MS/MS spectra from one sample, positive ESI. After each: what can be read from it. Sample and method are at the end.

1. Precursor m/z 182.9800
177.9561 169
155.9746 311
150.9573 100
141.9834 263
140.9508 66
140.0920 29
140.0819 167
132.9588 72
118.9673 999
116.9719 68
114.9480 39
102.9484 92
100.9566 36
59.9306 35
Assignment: Likely inorganic or metal-containing ion. Estimated probability 0.80. Retention time: 706 s.

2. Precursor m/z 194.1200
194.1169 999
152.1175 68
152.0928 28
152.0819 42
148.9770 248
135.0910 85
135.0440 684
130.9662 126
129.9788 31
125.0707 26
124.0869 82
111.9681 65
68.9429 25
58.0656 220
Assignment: Fragments with one fitting formula: 58.0656 C3H8N+. No confident formula. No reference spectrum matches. Retention time: 705 s.

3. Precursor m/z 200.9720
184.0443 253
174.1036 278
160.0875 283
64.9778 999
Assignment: Likely inorganic or metal-containing ion. A better scan would help confirm this. Estimated probability 0.78. Retention time: 707 s.

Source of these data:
Organism or sample type: Mus musculus
Mass spectrometer: Q Exactive
Preparation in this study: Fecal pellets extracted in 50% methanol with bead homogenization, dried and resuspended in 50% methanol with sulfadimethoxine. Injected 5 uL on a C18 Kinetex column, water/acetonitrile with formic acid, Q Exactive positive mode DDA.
Sample: time: day -1; treatment: heat-killed Mycobacterium vaccae immunization (vs vehicle); strain: C57BL/6N; method: C18 reverse phase, positive mode, Q Exactive; social defeat: SD; material: feces; latitude and longitude as deposited: 40.10 N, 107.25 W; setting: chronic disruption of rhythms
Project: ONR Primary - Stool
Keywords: GNPS, stool, sleep, metabolomics
